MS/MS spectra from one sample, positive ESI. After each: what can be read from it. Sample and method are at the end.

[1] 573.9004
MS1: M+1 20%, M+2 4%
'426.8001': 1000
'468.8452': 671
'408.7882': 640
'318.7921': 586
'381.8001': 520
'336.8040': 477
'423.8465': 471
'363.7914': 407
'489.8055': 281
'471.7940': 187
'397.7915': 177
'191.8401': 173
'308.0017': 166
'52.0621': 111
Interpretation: Likely inorganic or metal-containing ion. Estimated probability 0.80. Retention time: 48.8 min. CE 30.

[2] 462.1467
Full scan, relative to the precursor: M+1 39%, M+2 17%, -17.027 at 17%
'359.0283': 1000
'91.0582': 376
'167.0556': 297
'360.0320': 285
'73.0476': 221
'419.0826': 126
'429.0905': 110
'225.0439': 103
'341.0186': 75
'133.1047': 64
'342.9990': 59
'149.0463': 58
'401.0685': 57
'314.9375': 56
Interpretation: Likely siloxane background ion. Estimated probability 0.95. Retention time: 48.8 min. CE 30.

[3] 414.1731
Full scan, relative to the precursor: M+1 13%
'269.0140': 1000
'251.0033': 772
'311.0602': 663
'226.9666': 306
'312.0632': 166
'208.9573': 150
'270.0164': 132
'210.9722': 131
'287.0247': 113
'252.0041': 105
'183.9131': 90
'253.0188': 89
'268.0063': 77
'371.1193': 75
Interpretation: Likely iron adduct ion: FeC16H38O6S+. Estimated probability 0.77. Retention time: 48.8 min. CE 30.

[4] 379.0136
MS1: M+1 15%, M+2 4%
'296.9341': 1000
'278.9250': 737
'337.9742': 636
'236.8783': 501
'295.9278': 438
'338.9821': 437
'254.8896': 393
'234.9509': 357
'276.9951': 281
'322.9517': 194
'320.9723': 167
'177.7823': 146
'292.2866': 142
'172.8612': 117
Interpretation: Likely inorganic or metal-containing ion. Estimated probability 0.80. Retention time: 49.0 min. CE 30.

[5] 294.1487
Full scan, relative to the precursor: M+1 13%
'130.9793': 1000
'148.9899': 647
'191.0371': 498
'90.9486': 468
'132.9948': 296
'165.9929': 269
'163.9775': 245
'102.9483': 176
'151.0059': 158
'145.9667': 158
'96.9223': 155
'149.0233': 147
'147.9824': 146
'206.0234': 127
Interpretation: Likely iron adduct ion: FeC12H30O4+. Estimated probability 0.83. Retention time: 49.0 min. CE 30.

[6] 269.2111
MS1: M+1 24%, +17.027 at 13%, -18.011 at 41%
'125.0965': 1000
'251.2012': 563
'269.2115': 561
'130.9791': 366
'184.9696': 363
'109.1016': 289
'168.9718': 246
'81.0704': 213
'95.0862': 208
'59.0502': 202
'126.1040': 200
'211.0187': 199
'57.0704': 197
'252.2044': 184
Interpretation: Tentatively 2,2,4-Trimethyl-1,3-pentadienol diisobutyrate, CC(C)C(=O)OCC(C)(C)C(OC(=O)C(C)C)C(C)C (C16H30O4, [M+H-H2O]+). This ion alone may not settle the call. Estimated probability 0.53. Retention time: 49.0 min. CE 30.
Annotated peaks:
- m/z 57.0704 C4H9+
- m/z 59.0502 C3H7O+
- m/z 81.0704 C6H9+
- m/z 95.0862 C7H11+
- m/z 109.1016 C8H13+
- m/z 125.0965 C8H13O+
- m/z 251.2012 C16H27O2+
- m/z 269.2115 C16H29O3+ (precursor)

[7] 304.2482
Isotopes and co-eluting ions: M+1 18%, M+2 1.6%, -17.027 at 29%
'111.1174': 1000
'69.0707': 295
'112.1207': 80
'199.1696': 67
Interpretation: [M+NH4]+ of C16H30O4, probably 2,2,4-Trimethyl-1,3-pentadienol diisobutyrate, CC(C)C(=O)OCC(C)(C)C(OC(=O)C(C)C)C(C)C. Class: Carboxylic acids and derivatives. Estimated probability 0.87. Retention time: 49.0 min. CE 30.
Annotated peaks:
- m/z 69.0707 C5H9+
- m/z 111.1174 C8H15+
- m/z 199.1696 C12H23O2+
Structure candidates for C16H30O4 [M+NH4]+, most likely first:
- 2,2,4-Trimethyl-1,3-pentadienol diisobutyrate, CC(C)C(=O)OCC(C)(C)C(OC(=O)C(C)C)C(C)C (0.87)
- (3-butanoyloxy-2,2,4-trimethylpentyl) butanoate, CCCC(=O)OCC(C)(C)C(OC(=O)CCC)C(C)C (0.04)
- none of these (0.09)

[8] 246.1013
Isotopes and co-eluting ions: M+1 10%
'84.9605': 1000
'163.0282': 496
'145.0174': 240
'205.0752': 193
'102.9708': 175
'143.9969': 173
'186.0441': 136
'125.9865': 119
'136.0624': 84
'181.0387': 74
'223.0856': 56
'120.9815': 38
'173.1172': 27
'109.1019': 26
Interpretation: Likely calcium adduct ion: CaC9H20NO4+. Estimated probability 0.85. Retention time: 49.1 min. CE 30.

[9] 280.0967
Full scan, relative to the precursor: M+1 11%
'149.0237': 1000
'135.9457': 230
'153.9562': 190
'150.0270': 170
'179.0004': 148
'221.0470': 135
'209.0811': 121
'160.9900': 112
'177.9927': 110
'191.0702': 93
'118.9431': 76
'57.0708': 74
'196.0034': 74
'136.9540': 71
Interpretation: Ranked ion formulas (unconfirmed): C17H14NO3+ (score 0.13, explains 26%). Retention time: 49.1 min. CE 30.

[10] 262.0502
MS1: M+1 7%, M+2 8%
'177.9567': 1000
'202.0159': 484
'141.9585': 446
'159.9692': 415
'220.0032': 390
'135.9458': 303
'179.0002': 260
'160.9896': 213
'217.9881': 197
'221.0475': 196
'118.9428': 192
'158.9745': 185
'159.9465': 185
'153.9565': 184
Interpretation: Likely inorganic or metal-containing ion. Estimated probability 0.80. Retention time: 49.1 min. CE 30.

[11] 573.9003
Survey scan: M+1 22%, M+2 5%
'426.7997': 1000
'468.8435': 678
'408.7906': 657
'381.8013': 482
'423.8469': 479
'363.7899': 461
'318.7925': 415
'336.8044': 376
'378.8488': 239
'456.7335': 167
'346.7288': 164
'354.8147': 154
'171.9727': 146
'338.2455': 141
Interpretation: Likely inorganic or metal-containing ion. Estimated probability 0.80. Retention time: 49.1 min. CE 30.

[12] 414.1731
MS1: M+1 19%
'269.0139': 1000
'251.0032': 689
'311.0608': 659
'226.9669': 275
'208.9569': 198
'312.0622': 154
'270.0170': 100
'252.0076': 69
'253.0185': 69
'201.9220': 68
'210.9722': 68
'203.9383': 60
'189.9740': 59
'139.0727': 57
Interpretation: Likely iron adduct ion: FeC16H38O6S+. Estimated probability 0.77. Retention time: 49.1 min. CE 30.

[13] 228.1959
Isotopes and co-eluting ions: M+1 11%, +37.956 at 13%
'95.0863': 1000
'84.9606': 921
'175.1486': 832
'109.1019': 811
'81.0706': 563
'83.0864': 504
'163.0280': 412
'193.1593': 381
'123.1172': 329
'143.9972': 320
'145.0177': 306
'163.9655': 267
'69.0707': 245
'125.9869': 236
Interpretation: Neutral losses: H2O + NH3 to 193.1593. Retention time: 49.1 min. CE 30.

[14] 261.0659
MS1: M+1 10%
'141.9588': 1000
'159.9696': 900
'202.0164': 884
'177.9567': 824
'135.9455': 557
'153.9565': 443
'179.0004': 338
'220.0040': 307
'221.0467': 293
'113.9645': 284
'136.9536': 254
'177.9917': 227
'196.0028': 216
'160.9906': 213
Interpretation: Likely iron adduct ion: FeC9H19NO4+. Estimated probability 0.83. Retention time: 49.2 min. CE 30.

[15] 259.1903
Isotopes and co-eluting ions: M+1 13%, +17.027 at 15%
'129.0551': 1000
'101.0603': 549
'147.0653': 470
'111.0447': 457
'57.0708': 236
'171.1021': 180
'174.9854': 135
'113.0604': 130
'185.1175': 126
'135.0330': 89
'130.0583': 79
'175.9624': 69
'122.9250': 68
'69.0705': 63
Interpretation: Likely formula C14H26O4 ([M+H]+, ion C14H27O4+). Class: Fatty Acyls. Estimated probability 0.95. Retention time: 49.2 min. CE 30.
Annotated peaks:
- m/z 57.0708 C4H9+
- m/z 69.0705 C5H9+
- m/z 101.0603 C5H9O2+
- m/z 111.0447 C6H7O2+
- m/z 113.0604 C6H9O2+
- m/z 129.0551 C6H9O3+
- m/z 147.0653 C6H11O4+
- m/z 171.1021 C9H15O3+
- m/z 185.1175 C10H17O3+
Structure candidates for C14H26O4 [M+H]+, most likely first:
- dibutyladipate, CCCCOC(=O)CCCCC(=O)OCCCC (0.30)
- Diisobutyl adipate, CC(C)COC(=O)CCCCC(=O)OCC(C)C (0.06)
- none of these (0.64)

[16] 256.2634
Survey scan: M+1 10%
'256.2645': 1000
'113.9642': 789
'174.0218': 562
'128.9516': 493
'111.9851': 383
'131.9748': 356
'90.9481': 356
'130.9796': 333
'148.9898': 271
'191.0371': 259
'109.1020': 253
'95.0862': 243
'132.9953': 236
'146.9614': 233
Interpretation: Ion formula probably C16H34NO+. The call may need more than this one scan. Much of the strong signal is not assigned to this ion. Retention time: 49.2 min. CE 30.

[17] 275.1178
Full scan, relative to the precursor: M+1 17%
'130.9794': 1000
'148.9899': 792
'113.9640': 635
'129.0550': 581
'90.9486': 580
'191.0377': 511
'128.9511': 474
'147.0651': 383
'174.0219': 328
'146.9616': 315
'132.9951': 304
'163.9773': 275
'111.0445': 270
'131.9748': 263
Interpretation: Likely iron adduct ion: FeC11H25NO3+. Estimated probability 0.91. Retention time: 49.3 min. CE 30.

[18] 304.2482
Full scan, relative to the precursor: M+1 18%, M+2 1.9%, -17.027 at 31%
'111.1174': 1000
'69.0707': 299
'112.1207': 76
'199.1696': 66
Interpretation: [M+NH4]+ of C16H30O4, probably 2,2,4-Trimethyl-1,3-pentadienol diisobutyrate, CC(C)C(=O)OCC(C)(C)C(OC(=O)C(C)C)C(C)C. Class: Carboxylic acids and derivatives. Estimated probability 0.87. Retention time: 49.3 min. CE 30.
Annotated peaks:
- m/z 69.0707 C5H9+
- m/z 111.1174 C8H15+
- m/z 199.1696 C12H23O2+
Structure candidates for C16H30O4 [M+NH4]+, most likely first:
- 2,2,4-Trimethyl-1,3-pentadienol diisobutyrate, CC(C)C(=O)OCC(C)(C)C(OC(=O)C(C)C)C(C)C (0.87)
- (3-butanoyloxy-2,2,4-trimethylpentyl) butanoate, CCCC(=O)OCC(C)(C)C(OC(=O)CCC)C(C)C (0.04)
- none of these (0.09)

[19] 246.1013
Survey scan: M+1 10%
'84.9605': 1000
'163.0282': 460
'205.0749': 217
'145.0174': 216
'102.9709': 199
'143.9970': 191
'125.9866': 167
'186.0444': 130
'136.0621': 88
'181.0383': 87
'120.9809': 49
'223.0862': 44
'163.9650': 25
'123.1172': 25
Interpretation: Likely calcium adduct ion: CaC9H20NO4+. Estimated probability 0.85. Retention time: 49.3 min. CE 30.

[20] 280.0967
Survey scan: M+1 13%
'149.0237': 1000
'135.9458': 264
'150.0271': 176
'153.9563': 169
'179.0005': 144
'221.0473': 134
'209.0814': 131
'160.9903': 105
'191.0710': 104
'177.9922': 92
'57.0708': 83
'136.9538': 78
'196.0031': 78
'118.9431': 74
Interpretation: Ranked ion formulas (unconfirmed): C17H14NO3+ (score 0.58, explains 36%). If right, neutral C17H13NO3, [M+H]+. Under C17H14NO3+: main product ions: 191.0710 C11H11O3+, 149.0237 C8H5O3+. Retention time: 49.4 min. CE 30.

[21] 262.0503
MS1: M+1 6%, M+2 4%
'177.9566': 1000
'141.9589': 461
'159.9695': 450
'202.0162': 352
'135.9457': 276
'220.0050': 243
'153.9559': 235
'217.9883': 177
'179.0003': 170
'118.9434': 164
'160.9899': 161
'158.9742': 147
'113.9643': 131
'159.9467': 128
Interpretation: Likely inorganic or metal-containing ion. Estimated probability 0.80. Retention time: 49.4 min. CE 30.

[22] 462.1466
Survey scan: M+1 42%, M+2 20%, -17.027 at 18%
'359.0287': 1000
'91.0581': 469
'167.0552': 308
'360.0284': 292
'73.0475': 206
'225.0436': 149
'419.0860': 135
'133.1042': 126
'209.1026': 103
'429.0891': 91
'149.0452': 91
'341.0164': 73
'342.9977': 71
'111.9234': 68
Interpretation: Likely siloxane background ion. Estimated probability 0.95. Retention time: 49.4 min. CE 30.

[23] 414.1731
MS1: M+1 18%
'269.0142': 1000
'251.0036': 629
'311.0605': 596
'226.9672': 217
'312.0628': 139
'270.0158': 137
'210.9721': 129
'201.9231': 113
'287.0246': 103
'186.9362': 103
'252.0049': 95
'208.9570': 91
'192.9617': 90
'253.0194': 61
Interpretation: Likely iron adduct ion: FeC16H38O6S+. Estimated probability 0.77. Retention time: 49.4 min. CE 30.

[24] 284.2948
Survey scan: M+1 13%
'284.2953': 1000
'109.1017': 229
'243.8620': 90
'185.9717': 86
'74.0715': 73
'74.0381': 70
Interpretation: Ion formula probably C18H38NO+. Retention time: 49.5 min. CE 30.

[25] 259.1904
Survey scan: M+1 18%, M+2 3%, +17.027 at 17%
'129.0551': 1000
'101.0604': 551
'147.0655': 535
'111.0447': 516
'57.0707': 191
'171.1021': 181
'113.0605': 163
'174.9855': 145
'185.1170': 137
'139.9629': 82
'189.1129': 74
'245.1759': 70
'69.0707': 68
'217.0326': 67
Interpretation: Tentatively dibutyladipate, CCCCOC(=O)CCCCC(=O)OCCCC (C14H26O4, [M+H]+). Class: Fatty Acyls. Estimated probability 0.54. Retention time: 49.5 min. CE 30.
Annotated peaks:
- m/z 57.0707 C4H9+
- m/z 69.0707 C5H9+
- m/z 101.0604 C5H9O2+
- m/z 111.0447 C6H7O2+
- m/z 113.0605 C6H9O2+
- m/z 129.0551 C6H9O3+
- m/z 147.0655 C6H11O4+
- m/z 171.1021 C9H15O3+
- m/z 185.1170 C10H17O3+
- m/z 189.1129 C9H17O4+
- m/z 245.1759 C13H25O4+
Structure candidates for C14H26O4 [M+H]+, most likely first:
- dibutyladipate, CCCCOC(=O)CCCCC(=O)OCCCC (0.54)
- Diisobutyl adipate, CC(C)COC(=O)CCCCC(=O)OCC(C)C (0.19)
- none of these (0.27)

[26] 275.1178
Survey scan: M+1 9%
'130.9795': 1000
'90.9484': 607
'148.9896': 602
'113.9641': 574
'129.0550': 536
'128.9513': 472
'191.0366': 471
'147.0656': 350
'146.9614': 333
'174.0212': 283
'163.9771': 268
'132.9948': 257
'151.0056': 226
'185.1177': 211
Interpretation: Likely iron adduct ion: FeC11H25NO3+. Estimated probability 0.91. Retention time: 49.6 min. CE 30.

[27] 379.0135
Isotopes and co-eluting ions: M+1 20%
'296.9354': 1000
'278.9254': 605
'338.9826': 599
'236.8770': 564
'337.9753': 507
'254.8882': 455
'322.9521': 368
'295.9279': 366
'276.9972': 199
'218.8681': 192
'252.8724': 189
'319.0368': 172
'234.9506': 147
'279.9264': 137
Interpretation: Likely inorganic or metal-containing ion. Estimated probability 0.80. Retention time: 49.6 min. CE 30.

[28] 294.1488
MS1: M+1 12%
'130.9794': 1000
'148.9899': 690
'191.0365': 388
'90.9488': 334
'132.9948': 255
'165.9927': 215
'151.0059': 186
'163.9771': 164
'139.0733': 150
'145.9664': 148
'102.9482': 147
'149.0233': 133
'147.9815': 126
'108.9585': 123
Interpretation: Likely iron adduct ion: FeC12H30O4+. Estimated probability 0.83. Retention time: 49.6 min. CE 30.

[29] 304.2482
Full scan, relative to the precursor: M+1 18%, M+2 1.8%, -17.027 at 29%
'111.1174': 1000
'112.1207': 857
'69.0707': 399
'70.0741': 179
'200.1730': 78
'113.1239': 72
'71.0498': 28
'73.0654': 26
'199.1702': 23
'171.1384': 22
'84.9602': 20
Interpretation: Tentatively 2,2,4-Trimethyl-1,3-pentadienol diisobutyrate, CC(C)C(=O)OCC(C)(C)C(OC(=O)C(C)C)C(C)C or a related isomer (C16H30O4, [M+NH4]+). Class: Carboxylic acids and derivatives. Estimated probability 0.59. Retention time: 49.6 min. CE 30.
Annotated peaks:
- m/z 69.0707 C5H9+
- m/z 111.1174 C8H15+
Structure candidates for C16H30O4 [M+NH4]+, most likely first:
- 2,2,4-Trimethyl-1,3-pentadienol diisobutyrate, CC(C)C(=O)OCC(C)(C)C(OC(=O)C(C)C)C(C)C (0.32)
- (3-butanoyloxy-2,2,4-trimethylpentyl) butanoate, CCCC(=O)OCC(C)(C)C(OC(=O)CCC)C(C)C (0.08)
- 2,4,4-trimethylpentane-1,3-diyl bis(2-methylpropanoate), CC(C)C(=O)OCC(C)C(OC(=O)C(C)C)C(C)(C)C (0.06)
- none of these (0.54)

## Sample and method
Species named by the depositors: Reticulitermes speratus
Instrument: Q Exactive
Sample metadata: isolate: PKMC_MT552; organism: Reticulitermes speratus; tissue: Primary king midgut content; sex: male
